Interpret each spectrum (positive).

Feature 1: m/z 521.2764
strong (25-100%): 215.118 [C13H15N2O+] 134.097 [C9H12N+]
weak (0-25%): 404.197 [C24H26N3O3+] 243.113 [C14H15N2O2+] 187.123 [C12H15N2+] 120.081 [C8H10N+]
Annotation: Tentative composition C29H37N4O5+. Likely class: Carboxylic acids and derivatives. Eluted at 239 s.
Ranked candidates for C29H36N4O5 [M+H]+: CCC(C)C1NC(=O)C2C(CCN2C(=O)C(Cc2ccccc2)NC)Oc2ccc(O)c(c2)C=CNC1=O (0.11); not listed (0.89)

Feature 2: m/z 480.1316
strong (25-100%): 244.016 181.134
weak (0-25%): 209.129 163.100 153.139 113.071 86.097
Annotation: Not annotated. Eluted at 239 s.

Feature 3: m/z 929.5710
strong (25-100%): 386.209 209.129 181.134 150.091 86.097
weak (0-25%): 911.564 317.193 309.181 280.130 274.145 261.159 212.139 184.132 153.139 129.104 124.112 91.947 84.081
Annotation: Losses from the precursor: H2O to 911.564. Eluted at 241 s.

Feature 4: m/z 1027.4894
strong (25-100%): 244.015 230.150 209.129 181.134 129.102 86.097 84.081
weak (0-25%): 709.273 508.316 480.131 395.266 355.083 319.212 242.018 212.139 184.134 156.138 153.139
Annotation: Unassigned. Eluted at 249 s.

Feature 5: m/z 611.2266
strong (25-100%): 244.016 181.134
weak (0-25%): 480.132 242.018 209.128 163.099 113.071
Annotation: Tentative composition C31H38NaO11+. The selected precursor is its M+2 isotope peak. Eluted at 249 s.

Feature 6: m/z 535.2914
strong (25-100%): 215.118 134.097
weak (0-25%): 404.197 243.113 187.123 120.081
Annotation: Formula candidates: C30H39N4O5+, score 0.18. Eluted at 249 s.

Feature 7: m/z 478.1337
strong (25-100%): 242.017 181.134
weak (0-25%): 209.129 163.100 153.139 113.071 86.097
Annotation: Tentative composition C22H24NO11+. This scan alone may not settle the call. Much of the strong signal is not assigned to this ion. Eluted at 250 s.

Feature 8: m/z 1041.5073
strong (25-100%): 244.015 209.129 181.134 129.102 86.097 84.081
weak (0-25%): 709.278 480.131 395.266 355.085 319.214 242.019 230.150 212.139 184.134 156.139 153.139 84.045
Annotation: No confident match or formula. Eluted at 253 s.

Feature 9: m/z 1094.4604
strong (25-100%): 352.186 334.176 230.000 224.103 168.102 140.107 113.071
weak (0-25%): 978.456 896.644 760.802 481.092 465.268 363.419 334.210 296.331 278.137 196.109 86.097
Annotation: Not annotated. Eluted at 254 s.

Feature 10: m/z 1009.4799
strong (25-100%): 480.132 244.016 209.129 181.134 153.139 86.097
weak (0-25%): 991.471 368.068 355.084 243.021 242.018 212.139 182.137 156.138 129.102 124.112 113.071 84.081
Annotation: Not annotated. Eluted at 256 s.

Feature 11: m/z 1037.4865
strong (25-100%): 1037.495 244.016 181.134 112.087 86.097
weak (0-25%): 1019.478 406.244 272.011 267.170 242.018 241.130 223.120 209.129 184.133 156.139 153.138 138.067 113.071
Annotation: Unknown. Eluted at 258 s.

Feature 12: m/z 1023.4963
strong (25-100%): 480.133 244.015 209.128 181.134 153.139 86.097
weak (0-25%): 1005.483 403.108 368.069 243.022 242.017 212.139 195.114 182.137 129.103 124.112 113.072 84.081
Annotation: Not annotated. Eluted at 263 s.

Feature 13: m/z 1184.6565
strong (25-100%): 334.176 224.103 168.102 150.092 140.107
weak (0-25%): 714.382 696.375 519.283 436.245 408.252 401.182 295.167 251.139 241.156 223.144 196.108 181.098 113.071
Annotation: Unknown. Eluted at 269 s.

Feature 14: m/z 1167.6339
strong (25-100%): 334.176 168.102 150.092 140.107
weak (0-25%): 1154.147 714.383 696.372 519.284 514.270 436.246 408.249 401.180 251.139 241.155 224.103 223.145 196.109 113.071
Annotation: No annotation. Eluted at 270 s.

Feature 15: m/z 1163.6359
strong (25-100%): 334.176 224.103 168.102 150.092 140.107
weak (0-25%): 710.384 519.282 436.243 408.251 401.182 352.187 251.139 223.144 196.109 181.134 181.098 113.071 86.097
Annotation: Not annotated. Eluted at 275 s.

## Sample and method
Source: Stachytarpheta cayennensis
Mass spectrometer: Q Exactive
Material: plant
Extract: methanol-water (4:1)
Method: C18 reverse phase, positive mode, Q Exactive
Latitude and longitude as deposited: 21.65 N, 158.07 W
Title: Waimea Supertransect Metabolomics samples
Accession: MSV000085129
